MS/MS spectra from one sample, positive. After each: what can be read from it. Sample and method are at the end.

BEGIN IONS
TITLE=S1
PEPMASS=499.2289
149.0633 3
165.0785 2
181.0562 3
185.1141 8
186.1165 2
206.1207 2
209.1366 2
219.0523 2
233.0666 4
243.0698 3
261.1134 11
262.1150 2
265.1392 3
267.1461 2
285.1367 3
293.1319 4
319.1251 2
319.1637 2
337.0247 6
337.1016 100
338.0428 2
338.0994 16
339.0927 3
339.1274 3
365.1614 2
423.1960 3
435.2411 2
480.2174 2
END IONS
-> Likely formula C13H18O4 ([2M+Na]+, ion C26H36NaO8+). Another ion of the same compound would help confirm this. Estimated probability 0.87. It comes off at 3.0 min.
Assigned peaks: 185.1141 = C8H18NaO3+ | 233.0666 = C9H13O7+ | 261.1134 = C15H17O4+ | 337.1016 = C18H18NaO5+

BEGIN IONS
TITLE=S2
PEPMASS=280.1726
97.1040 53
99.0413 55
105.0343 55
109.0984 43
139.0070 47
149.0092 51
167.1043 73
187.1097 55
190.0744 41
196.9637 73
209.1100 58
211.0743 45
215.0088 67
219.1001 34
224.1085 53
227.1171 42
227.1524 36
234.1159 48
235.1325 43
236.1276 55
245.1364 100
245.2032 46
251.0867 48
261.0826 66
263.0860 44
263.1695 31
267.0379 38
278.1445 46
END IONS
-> Ion formula C12H26NO6+; adduct and structure open. This scan alone may not settle the call. Some main peaks are unassigned, so the spectrum may be mixed. It comes off at 3.0 min.

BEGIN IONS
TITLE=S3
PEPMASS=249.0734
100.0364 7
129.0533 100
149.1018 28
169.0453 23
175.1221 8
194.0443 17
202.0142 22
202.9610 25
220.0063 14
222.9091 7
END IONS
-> Unassigned. It comes off at 3.5 min.

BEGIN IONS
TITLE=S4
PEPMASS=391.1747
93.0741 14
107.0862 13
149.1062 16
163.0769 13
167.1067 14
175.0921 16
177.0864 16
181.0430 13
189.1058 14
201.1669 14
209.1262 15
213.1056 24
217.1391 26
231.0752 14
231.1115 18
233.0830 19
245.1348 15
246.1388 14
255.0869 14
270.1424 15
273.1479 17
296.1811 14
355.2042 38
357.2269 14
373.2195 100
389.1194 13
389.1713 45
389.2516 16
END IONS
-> Small ions: 107.0862 C8H11+. It comes off at 3.9 min.

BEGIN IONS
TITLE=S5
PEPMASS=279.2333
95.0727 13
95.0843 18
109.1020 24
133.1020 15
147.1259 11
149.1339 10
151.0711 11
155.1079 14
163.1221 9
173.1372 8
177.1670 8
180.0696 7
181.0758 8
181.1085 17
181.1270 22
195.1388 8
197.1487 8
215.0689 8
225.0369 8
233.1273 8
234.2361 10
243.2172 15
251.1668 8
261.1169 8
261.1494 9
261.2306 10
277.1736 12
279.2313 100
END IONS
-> Ion formula C18H31O2+; adduct and structure open. This scan alone may not settle the call. It comes off at 4.9 min.

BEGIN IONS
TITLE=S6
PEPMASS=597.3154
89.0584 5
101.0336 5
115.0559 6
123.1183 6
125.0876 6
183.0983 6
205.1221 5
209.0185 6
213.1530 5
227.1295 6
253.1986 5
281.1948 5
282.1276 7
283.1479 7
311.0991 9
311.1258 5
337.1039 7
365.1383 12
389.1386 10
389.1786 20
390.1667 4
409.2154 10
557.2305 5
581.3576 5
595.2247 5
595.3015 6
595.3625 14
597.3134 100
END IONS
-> Small ions: 123.1183 C9H15+, 89.0584 C4H9O2+. Commonly read as 89.0584 (polyethylene glycol unit), though other structures fit. It comes off at 5.2 min.

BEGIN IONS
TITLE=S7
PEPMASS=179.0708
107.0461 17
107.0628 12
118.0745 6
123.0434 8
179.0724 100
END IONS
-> Best ion formula, uncertain: C10H11O3+. This scan alone may not settle the call. It comes off at 5.3 min.

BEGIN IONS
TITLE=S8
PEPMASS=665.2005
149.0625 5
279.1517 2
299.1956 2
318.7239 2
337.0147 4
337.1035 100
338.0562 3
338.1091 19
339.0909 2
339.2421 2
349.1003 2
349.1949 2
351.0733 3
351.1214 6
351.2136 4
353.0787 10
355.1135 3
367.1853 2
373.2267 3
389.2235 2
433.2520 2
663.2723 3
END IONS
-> Formula candidates: C26H37N2O18+ (score 0.21, explains 91%). It comes off at 5.5 min.

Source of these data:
Source: Homo sapiens
MS platform: maXis
Preparation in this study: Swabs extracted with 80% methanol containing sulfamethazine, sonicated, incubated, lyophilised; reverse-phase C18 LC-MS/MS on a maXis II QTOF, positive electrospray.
Clinical group: deceased
Method: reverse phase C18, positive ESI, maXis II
Material: skin swab
Extract: 80% methanol
Treatment: decomposition of donor body outdoors
Project: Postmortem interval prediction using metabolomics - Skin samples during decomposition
